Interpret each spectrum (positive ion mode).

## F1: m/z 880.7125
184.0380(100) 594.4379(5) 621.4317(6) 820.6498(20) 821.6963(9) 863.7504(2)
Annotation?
Best ion formula, uncertain: C52H99NO7P+. A better scan would help confirm this. It comes off at 24.7 min.

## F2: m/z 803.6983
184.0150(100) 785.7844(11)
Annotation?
Best ion formula, uncertain: C46H96N2O6P+. A better scan would help confirm this. It comes off at 23.9 min.
Assigned peaks: m/z 184.0150 C7H7NO3P+

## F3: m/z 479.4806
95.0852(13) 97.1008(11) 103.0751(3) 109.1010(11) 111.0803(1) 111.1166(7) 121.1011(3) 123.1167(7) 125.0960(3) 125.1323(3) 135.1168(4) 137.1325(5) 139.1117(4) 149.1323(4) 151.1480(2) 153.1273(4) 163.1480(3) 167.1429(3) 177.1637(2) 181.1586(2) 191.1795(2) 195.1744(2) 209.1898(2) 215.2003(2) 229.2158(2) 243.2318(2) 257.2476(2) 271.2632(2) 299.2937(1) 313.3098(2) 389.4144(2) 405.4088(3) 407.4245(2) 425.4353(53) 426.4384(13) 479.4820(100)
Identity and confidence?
Best ion formula, uncertain: C32H63O2+. It comes off at 24.1 min.
Assigned peaks: m/z 479.4820 C32H63O2+ (precursor); m/z 425.4353 C28H57O2+ (C4H6 lost); m/z 407.4245 C28H55O+ (C4H8O lost); m/z 405.4088 C28H53O+ (C4H10O lost); m/z 181.1586 C12H21O+; m/z 177.1637 C13H21+; m/z 167.1429 C11H19O+; m/z 163.1480 C12H19+; m/z 153.1273 C10H17O+; m/z 149.1323 C11H17+; m/z 139.1117 C9H15O+; m/z 137.1325 C10H17+; m/z 135.1168 C10H15+; m/z 125.1323 C9H17+; m/z 125.0960 C8H13O+; m/z 123.1167 C9H15+; m/z 121.1011 C9H13+; m/z 111.1166 C8H15+; m/z 109.1010 C8H13+; m/z 103.0751 C5H11O2+; m/z 97.1008 C7H13+; m/z 95.0852 C7H11+

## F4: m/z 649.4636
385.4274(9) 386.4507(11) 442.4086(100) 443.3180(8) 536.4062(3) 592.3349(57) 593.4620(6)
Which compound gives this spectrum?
Best ion formula, uncertain: C42H64O3P+. The selected precursor is its M+2 isotope peak. It comes off at 24.5 min.

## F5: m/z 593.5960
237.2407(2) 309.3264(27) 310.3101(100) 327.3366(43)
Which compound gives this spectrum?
Likely CCCCCCCCCCCCCCCCCC(=O)NCCNC(=O)CCCCCCCCCCCCCCCCC or a close isomer (C38H76N2O2, [M+H]+). It comes off at 23.9 min.
Ranked candidates for C38H76N2O2 [M+H]+: CCCCCCCCCCCCCCCCCC(=O)NCCNC(=O)CCCCCCCCCCCCCCCCC (0.75); other (0.25)
Assigned peaks: m/z 327.3366 C20H43N2O+; m/z 310.3101 C20H40NO+; m/z 309.3264 C20H41N2+

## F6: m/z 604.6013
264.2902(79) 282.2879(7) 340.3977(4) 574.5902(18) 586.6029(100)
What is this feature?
Best ion formula, uncertain: C40H78NO2+. A better scan would help confirm this. Much of the strong signal is not assigned to this ion. It comes off at 24.3 min.

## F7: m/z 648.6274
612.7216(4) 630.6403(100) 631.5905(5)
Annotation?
Best ion formula, uncertain: C42H82NO3+. A better scan would help confirm this. Much of the strong signal is not assigned to this ion. It comes off at 24.3 min.

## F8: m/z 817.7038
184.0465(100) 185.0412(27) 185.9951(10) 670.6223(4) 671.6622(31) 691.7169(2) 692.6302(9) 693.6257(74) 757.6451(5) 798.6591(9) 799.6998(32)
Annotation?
Best ion formula, uncertain: C47H96N2O6P+. The selected precursor is its M+2 isotope peak. It comes off at 23.9 min.

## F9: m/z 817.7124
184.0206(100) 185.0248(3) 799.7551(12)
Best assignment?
Best ion formula, uncertain: C47H98N2O6P+. A better scan would help confirm this. Much of the strong signal is not assigned to this ion. It comes off at 24.4 min.

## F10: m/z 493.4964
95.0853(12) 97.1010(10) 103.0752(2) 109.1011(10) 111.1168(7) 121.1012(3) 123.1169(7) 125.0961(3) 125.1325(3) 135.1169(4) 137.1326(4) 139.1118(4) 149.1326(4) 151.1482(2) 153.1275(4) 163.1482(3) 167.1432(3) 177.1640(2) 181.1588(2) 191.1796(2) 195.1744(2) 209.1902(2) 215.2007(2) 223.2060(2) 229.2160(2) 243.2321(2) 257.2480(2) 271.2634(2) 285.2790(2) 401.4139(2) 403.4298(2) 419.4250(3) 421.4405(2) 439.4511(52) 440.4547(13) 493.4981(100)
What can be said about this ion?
Best ion formula, uncertain: C33H65O2+. A better scan would help confirm this. It comes off at 24.5 min.
Assigned peaks: m/z 493.4981 C33H65O2+ (precursor); m/z 439.4511 C29H59O2+ (C4H6 lost); m/z 421.4405 C29H57O+ (C4H8O lost); m/z 419.4250 C29H55O+ (C4H10O lost); m/z 195.1744 C13H23O+; m/z 191.1796 C14H23+; m/z 181.1588 C12H21O+; m/z 177.1640 C13H21+; m/z 167.1432 C11H19O+; m/z 163.1482 C12H19+; m/z 153.1275 C10H17O+; m/z 149.1326 C11H17+; m/z 139.1118 C9H15O+; m/z 137.1326 C10H17+; m/z 135.1169 C10H15+; m/z 125.1325 C9H17+; m/z 125.0961 C8H13O+; m/z 123.1169 C9H15+; m/z 121.1012 C9H13+; m/z 111.1168 C8H15+; m/z 109.1011 C8H13+; m/z 103.0752 C5H11O2+; m/z 97.1010 C7H13+; m/z 95.0853 C7H11+

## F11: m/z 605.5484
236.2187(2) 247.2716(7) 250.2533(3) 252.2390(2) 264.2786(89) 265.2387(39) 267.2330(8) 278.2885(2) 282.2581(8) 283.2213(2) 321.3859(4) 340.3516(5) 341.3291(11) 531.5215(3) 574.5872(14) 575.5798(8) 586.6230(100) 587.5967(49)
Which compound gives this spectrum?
Ion formula C39H73O4+; adduct and structure open. A better scan would help confirm this. Much of the strong signal is not assigned to this ion. It comes off at 24.2 min.

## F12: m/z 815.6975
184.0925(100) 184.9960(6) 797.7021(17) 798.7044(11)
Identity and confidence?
Ion formula C47H96N2O6P+; adduct and structure open. Much of the strong signal is not assigned to this ion. It comes off at 24.0 min.

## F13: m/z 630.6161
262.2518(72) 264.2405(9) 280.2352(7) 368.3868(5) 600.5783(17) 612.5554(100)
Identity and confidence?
Ion formula C42H80NO2+; adduct and structure open. A better scan would help confirm this. Much of the strong signal is not assigned to this ion. It comes off at 24.5 min.

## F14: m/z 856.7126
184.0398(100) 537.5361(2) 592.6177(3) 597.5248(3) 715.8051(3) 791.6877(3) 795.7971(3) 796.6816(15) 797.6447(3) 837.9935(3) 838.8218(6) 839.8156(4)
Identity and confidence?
C50H99NO7P+; most likely C50H98NO7P as [M+H]+. No structure assigned. A better scan would help confirm this. It comes off at 24.6 min.
Assigned peaks: m/z 184.0398 C11H6NO2+

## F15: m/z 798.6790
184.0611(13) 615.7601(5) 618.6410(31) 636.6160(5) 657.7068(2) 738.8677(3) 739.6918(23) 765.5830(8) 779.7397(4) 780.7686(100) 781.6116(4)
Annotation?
Ion formula C47H92NO8+; adduct and structure open. A better scan would help confirm this. It comes off at 23.8 min.

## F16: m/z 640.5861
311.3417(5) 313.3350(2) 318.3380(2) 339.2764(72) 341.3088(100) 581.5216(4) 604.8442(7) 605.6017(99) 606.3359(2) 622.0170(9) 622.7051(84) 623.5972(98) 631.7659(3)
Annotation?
Ion formula C39H78NO5+; adduct and structure open. Much of the strong signal is not assigned to this ion. It comes off at 24.1 min.

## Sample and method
Organism: Homo sapiens
This injection: material: plasma; method: LC-MS positive mode, Orbitrap Velos, CSH column; extract: modified Folch chloroform/methanol
Project: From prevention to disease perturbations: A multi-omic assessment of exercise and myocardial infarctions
